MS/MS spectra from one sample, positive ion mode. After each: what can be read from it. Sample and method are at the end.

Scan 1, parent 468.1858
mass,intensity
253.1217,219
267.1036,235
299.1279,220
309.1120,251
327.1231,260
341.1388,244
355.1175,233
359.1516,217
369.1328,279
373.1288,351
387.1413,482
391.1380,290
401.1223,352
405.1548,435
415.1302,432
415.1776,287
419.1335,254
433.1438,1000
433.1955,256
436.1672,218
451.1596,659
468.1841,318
Ion formula C22H30NO10+; adduct and structure open. This scan alone may not settle the call. Observed at 5.0 min.

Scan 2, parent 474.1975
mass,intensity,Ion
227.1077,406,C15H15O2+
259.0973,401,C15H15O4+
273.1122,440,
287.0964,416,
287.1281,399,
301.1075,568,
315.1229,455,C18H19O5+
319.1181,511,
329.1026,530,C18H17O6+
333.1342,542,C18H21O6+
347.1132,592,C18H19O7+
361.1286,720,C19H21O7+
365.1228,428,C18H21O8+
375.1455,602,C20H23O7+
379.1403,936,C19H23O8+
389.1199,506,
393.1577,722,
407.1331,839,
411.1707,386,
421.1449,703,
425.1458,606,C20H25O10+
439.1592,1000,
C21H32NO11+; most likely C21H28O11 as [M+NH4]+. No structure assigned. Confidence 0.91. Observed at 5.3 min.

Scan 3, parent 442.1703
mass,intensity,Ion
283.1331,375,C18H19O3+
301.1076,485,C17H17O5+
301.1444,356,C18H21O4+
315.1231,489,C18H19O5+
315.1601,333,C19H23O4+
329.1022,487,C18H17O6+
329.1392,529,C19H21O5+
333.1339,353,C18H21O6+
343.1176,391,C19H19O6+
343.1550,511,
347.1130,609,C18H19O7+
361.1283,677,C19H21O7+
361.1660,493,
371.1502,351,
375.1077,483,C19H19O8+
379.1390,545,C19H23O8+
389.1222,530,
389.1604,703,
393.1138,520,
407.1332,1000,
407.1721,813,
425.1378,592,
C20H28NO10+; most likely C20H24O10 as [M+NH4]+. No structure assigned. Confidence 0.97. Observed at 4.9 min.

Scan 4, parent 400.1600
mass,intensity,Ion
245.1176,321,C15H17O3+
259.0969,321,C15H15O4+
259.1332,335,C16H19O3+
273.1125,317,C16H17O4+
277.1076,304,C15H17O5+
287.1280,346,C17H19O4+
291.1230,347,C16H19O5+
301.1436,474,
305.1021,463,C16H17O6+
305.1387,346,C17H21O5+
319.1178,540,C17H19O6+
319.1545,595,
323.1129,312,C16H19O7+
333.0967,308,C17H17O7+
337.1281,598,C17H21O7+
347.1119,372,
347.1494,789,
351.1079,408,C17H19O8+
365.1222,874,
365.1603,1000,
383.1334,610,C18H23O9+
383.1711,419,
C18H26NO9+; most likely C18H22O9 as [M+NH4]+. No structure assigned. Confidence 0.99. Observed at 5.0 min.

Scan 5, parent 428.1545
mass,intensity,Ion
227.1068,223,C15H15O2+
269.1178,281,C17H17O3+
273.1128,242,C16H17O4+
287.1280,334,C17H19O4+
301.1073,264,C17H17O5+
301.1437,293,C18H21O4+
315.1232,372,C18H19O5+
319.1179,286,C17H19O6+
329.1386,474,
333.0970,266,C17H17O7+
333.1338,365,C18H21O6+
347.1119,347,
347.1495,636,
357.1335,303,
361.1289,298,
365.1228,350,C18H21O8+
365.1604,342,
375.1443,794,
379.1406,266,
393.1163,479,
393.1549,1000,
411.1722,445,
C19H26NO10+; most likely C19H22O10 as [M+NH4]+. No structure assigned. Confidence 0.89. Observed at 4.7 min.

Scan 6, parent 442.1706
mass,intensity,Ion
287.1284,449,C17H19O4+
301.1074,379,C17H17O5+
301.1441,443,C18H21O4+
315.1230,446,C18H19O5+
329.1390,625,C19H21O5+
333.1332,397,C18H21O6+
343.1546,457,
347.1122,469,
347.1498,555,C19H23O6+
357.1339,411,
361.1279,475,C19H21O7+
361.1656,604,
375.1062,375,
375.1454,578,
379.1383,427,
379.1766,403,
389.1604,757,
393.1180,420,C19H21O9+
393.1551,402,
407.1316,556,
407.1712,1000,
425.1818,450,
C20H28NO10+; most likely C20H24O10 as [M+NH4]+. No structure assigned. Confidence 0.98. Observed at 5.7 min.

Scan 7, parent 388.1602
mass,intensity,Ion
205.0860,338,C12H13O3+
219.1014,380,C13H15O3+
233.0811,361,
247.0966,487,C14H15O4+
261.1125,328,C15H17O4+
265.1073,430,C14H17O5+
275.0916,459,C15H15O5+
275.1277,403,C16H19O4+
279.1227,362,C15H19O5+
289.1437,419,
293.1022,757,C15H17O6+
307.1178,640,C16H19O6+
307.1541,503,
311.1125,436,C15H19O7+
321.0967,431,C16H17O7+
325.1284,671,C16H21O7+
335.1121,492,
335.1493,692,
339.1076,482,C16H19O8+
353.1225,1000,
353.1599,735,
371.1334,387,C17H23O9+
C17H26NO9+; most likely C17H22O9 as [M+NH4]+. No structure assigned. Confidence 0.99. Observed at 5.1 min.

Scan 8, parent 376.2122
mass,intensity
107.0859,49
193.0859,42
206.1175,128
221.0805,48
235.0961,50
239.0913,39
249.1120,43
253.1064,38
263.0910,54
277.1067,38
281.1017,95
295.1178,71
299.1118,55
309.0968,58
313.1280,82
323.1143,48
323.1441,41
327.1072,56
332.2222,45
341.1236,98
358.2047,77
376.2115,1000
By mass alone: 107.0859 C8H11+. Observed at 5.0 min.

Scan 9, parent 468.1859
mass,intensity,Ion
89.0603,1000,C4H9O2+
133.0860,604,C6H13O3+
253.1223,220,C17H17O2+
299.1285,210,C18H19O4+
327.1229,230,C19H19O5+
327.1596,204,C20H23O4+
341.1374,206,
355.1183,227,C20H19O6+
355.1543,253,C21H23O5+
369.1310,199,
369.1720,193,
373.1256,319,
387.1413,398,
387.1884,219,
401.1191,320,
405.1518,419,
415.1371,281,
415.1838,333,C19H29NO9+•
419.1271,278,
433.1411,700,
433.1926,291,
451.1522,429,
Best ion formula, uncertain: C22H30NO10+. Confidence 0.83. Observed at 5.4 min.

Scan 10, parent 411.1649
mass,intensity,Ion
213.0911,716,C14H13O2+
227.1068,737,C15H15O2+
229.1220,661,C15H17O2+
231.1013,652,C14H15O3+
241.1229,601,C16H17O2+
245.1163,654,
255.1019,771,
269.1177,632,C17H17O3+
273.1128,970,C16H17O4+
287.1279,872,C17H19O4+
301.1076,670,C17H17O5+
315.1232,908,C18H19O5+
329.1386,638,C19H21O5+
333.1339,820,C18H21O6+
347.1501,606,C19H23O6+
361.1302,709,C19H21O7+
375.1404,687,
376.1420,857,
379.1415,839,
393.1528,757,
394.1515,1000,
411.1678,774,C20H27O9+ precursor
C20H27O9+; most likely C20H26O9 as [M+H]+. No structure assigned. Confidence 0.94. Observed at 5.6 min.

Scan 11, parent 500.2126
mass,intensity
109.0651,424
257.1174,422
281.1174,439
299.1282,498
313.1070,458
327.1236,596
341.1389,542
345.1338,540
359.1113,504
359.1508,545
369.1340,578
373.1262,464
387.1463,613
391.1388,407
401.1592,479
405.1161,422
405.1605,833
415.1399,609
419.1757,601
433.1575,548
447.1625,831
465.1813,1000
Best ion formula, uncertain: C23H34NO11+. Observed at 5.5 min.

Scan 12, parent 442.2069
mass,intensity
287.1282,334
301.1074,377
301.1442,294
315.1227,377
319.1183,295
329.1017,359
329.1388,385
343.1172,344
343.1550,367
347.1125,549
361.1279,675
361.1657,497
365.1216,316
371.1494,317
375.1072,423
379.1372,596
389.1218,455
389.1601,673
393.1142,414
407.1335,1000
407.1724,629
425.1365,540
C21H32NO9+; most likely C21H28O9 as [M+NH4]+. No structure assigned. Observed at 4.9 min.

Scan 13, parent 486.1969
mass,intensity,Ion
269.1175,368,
285.1130,363,
313.1079,490,
327.1227,408,C19H19O5+
331.1180,459,
341.1023,366,C19H17O6+
345.1340,473,C19H21O6+
359.1128,446,C19H19O7+
363.1450,359,C19H23O7+
373.1283,646,C20H21O7+
373.1663,418,C21H25O6+
387.1415,430,
387.1879,347,
391.1392,704,C20H23O8+
401.1178,368,
405.1540,570,
419.1321,735,
423.1678,355,C21H27O9+
433.1389,509,
437.1467,709,C21H25O10+
451.1564,1000,
469.1716,402,C22H29O11+
C22H32NO11+; most likely C22H28O11 as [M+NH4]+. No structure assigned. Confidence 0.98. Observed at 5.4 min.

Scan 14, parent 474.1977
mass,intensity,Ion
243.1016,344,C15H15O3+
273.1122,432,
287.1278,341,
301.1071,525,
315.1230,517,C18H19O5+
319.1181,343,
329.1013,363,
333.1340,520,C18H21O6+
343.1179,422,C19H19O6+
347.1124,406,C18H19O7+
357.1334,348,C20H21O6+
361.1285,722,C19H21O7+
375.1438,482,C20H23O7+
379.0946,365,
379.1411,584,C19H23O8+
389.1243,426,C20H21O8+
393.1571,673,C20H25O8+
407.1378,583,
411.1707,388,
421.1463,812,
425.1491,353,
439.1631,1000,
Ion formula C21H32NO11+; adduct and structure open. Confidence 0.95. Observed at 4.9 min.

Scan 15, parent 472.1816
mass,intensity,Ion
285.1129,496,
299.1284,610,C18H19O4+
317.1387,510,C18H21O5+
331.1177,570,C18H19O6+
341.1386,456,C20H21O5+
345.0968,449,C18H17O7+
345.1337,512,C19H21O6+
359.1123,641,C19H19O7+
359.1501,570,C20H23O6+
373.1654,533,
377.1229,912,C19H21O8+
387.1494,449,
391.1379,669,
391.1772,544,
401.1609,483,
405.1108,664,
409.1455,549,
419.1299,580,
419.1783,871,C18H29NO10+•
423.1216,704,
437.1318,1000,
437.1962,738,
Ion formula C21H30NO11+; adduct and structure open. Confidence 0.99. Observed at 5.3 min.

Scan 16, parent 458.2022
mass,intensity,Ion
257.1169,351,
285.1125,458,
299.1280,420,C18H19O4+
303.1228,375,
313.1072,336,C18H17O5+
317.1385,439,C18H21O5+
327.1229,386,C19H19O5+
331.1179,373,C18H19O6+
331.1545,333,C19H23O5+
345.1335,700,C19H21O6+
349.1287,364,C18H21O7+
359.1492,603,C20H23O6+
363.1067,402,
363.1440,636,C19H23O7+
373.1301,388,C20H21O7+
377.1216,371,
377.1605,660,C20H25O7+
391.1397,484,C20H23O8+
405.1555,857,C21H25O8+
409.1570,448,
423.1705,1000,
441.1883,325,
Ion formula C21H32NO10+; adduct and structure open. Confidence 0.99. Observed at 5.2 min.

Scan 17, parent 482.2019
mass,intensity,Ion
269.1180,265,C17H17O3+
281.1177,286,
299.1288,229,C18H19O4+
309.1118,241,
313.1068,241,
323.1283,273,C20H19O4+
327.1234,291,
341.1387,360,C20H21O5+
355.1563,267,C21H23O5+
359.1509,252,C20H23O6+
369.1336,410,C21H21O6+
383.1471,342,
387.1434,481,
401.1594,490,C22H25O7+
405.1562,262,C21H25O8+
415.1404,401,C22H23O8+
419.1724,420,C22H27O8+
429.1472,523,
429.1964,253,
433.1543,392,
447.1617,1000,
465.1763,548,C23H29O10+
C23H32NO10+; most likely C23H28O10 as [M+NH4]+. No structure assigned. Confidence 0.91. Observed at 5.6 min.

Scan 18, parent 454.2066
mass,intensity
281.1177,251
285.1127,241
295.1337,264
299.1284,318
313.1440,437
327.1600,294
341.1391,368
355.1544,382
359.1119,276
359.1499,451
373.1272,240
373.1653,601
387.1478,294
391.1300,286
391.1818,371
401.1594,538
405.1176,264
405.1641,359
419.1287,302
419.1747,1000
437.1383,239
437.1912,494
Ion formula C22H32NO9+; adduct and structure open. This scan alone may not settle the call. Observed at 5.6 min.

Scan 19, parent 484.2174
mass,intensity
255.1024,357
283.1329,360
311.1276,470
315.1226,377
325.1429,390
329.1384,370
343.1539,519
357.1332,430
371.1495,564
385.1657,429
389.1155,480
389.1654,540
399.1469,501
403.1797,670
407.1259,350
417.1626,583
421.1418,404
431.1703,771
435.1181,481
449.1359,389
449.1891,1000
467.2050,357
Ion formula C23H34NO10+; adduct and structure open. Observed at 5.7 min.

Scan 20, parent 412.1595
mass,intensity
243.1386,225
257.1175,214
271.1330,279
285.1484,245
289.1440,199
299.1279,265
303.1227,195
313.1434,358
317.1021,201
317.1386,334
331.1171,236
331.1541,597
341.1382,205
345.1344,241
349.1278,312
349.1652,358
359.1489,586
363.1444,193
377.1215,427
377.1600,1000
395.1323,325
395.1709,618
C19H26NO9+; most likely C19H22O9 as [M+NH4]+. No structure assigned. Observed at 5.3 min.

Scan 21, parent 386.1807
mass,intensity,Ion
203.1066,184,C13H15O2+
217.1224,211,C14H17O2+
231.1018,268,
231.1376,190,
245.1172,332,C15H17O3+
259.0971,202,C15H15O4+
259.1335,217,C16H19O3+
263.1282,220,C15H19O4+
273.1126,333,C16H17O4+
277.1077,203,C15H17O5+
277.1438,238,C16H21O4+
287.1283,272,C17H19O4+
291.1230,497,C16H19O5+
305.1389,561,C17H21O5+
309.1337,302,C16H21O6+
319.1182,377,C17H19O6+
323.1496,459,C17H23O6+
333.1337,498,C18H21O6+
333.1707,195,
337.1286,383,C17H21O7+
351.1435,1000,
369.1550,526,C18H25O8+
C18H28NO8+; most likely C18H24O8 as [M+NH4]+. No structure assigned. Confidence 0.99. Observed at 5.5 min.

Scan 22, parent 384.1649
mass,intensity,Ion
215.1069,260,C14H15O2+
243.1016,305,C15H15O3+
257.1172,297,C16H17O3+
261.1122,296,C15H17O4+
271.0966,253,C16H15O4+
275.1276,305,C16H19O4+
285.1486,285,
289.1071,396,C16H17O5+
289.1434,264,C17H21O4+
303.1227,499,C17H19O5+
303.1589,431,
307.1174,273,C16H19O6+
317.1018,302,C17H17O6+
321.1331,575,C17H21O6+
321.1697,246,
331.1170,394,
331.1541,574,
335.1123,385,C17H19O7+
349.1274,1000,
349.1652,840,
367.1384,813,C18H23O8+
367.1763,442,
C18H26NO8+; most likely C18H22O8 as [M+NH4]+. No structure assigned. Confidence 0.97. Observed at 5.5 min.

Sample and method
Source given for the study: environmental samples
Acquired on: Q Exactive
Preparation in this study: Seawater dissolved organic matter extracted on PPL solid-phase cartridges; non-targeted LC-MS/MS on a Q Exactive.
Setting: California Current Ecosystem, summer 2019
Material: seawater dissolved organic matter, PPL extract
Extract: PPL solid-phase extraction
Data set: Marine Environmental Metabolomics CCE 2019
